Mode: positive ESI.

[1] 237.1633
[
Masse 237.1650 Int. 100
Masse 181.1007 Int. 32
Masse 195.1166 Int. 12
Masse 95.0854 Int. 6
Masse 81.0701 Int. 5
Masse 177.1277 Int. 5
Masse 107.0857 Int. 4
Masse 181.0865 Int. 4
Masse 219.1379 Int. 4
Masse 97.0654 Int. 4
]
Ion formula probably C18H21+. Estimated probability 0.52. Elutes at 265 s.

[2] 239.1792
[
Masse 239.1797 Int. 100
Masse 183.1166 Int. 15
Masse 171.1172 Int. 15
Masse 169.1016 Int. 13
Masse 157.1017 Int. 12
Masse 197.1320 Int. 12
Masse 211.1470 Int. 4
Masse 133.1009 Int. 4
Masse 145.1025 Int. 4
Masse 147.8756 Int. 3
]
Ion formula C18H23+; adduct and structure open. This scan alone may not settle the call. Estimated probability 0.95. Elutes at 297 s.

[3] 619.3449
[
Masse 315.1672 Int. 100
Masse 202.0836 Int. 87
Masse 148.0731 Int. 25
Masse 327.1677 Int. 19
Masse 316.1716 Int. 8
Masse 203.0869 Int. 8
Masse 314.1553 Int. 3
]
Peaks explained: 202.0836 C10H13NNaO2+, 148.0731 C7H11NNaO+. Likely Stercobilinogen, CCC1C(=O)NC(Cc2[nH]c(Cc3[nH]c(CC4NC(=O)C(C)C4CC)c(C)c3CCC(=O)O)c(CCC(=O)O)c2C)C1C (C33H48N4O6, [M+Na]+). Estimated probability 0.77. Elutes at 310 s.
Ranked candidates for C33H48N4O6 [M+Na]+: Stercobilinogen, CCC1C(=O)NC(Cc2[nH]c(Cc3[nH]c(CC4NC(=O)C(C)C4CC)c(C)c3CCC(=O)O)c(CCC(=O)O)c2C)C1C: 0.77; not listed: 0.23

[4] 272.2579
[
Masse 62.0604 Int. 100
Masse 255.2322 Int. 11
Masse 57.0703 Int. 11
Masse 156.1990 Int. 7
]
Tentatively Myristoyl Ethanolamide, CCCCCCCCCCCCCC(=O)NCCO or a related isomer (C16H33NO2, [M+H]+). Class: Organonitrogen compounds. Estimated probability 0.51. Elutes at 389 s.
Ranked candidates for C16H33NO2 [M+H]+: Myristoyl Ethanolamide, CCCCCCCCCCCCCC(=O)NCCO: 0.51; not listed: 0.49

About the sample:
Organism: Mus musculus
Mass spectrometer: Q Exactive
Setting: normal light:dark cycle
Strain: C57BL/6N
Material: feces
Method: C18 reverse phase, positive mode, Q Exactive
Latitude and longitude as deposited: 40.10 N, 107.25 W
Time: day 48
Treatment: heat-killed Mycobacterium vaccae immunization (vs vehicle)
Social defeat: SHC
Data set: ONR Primary - Stool
Repository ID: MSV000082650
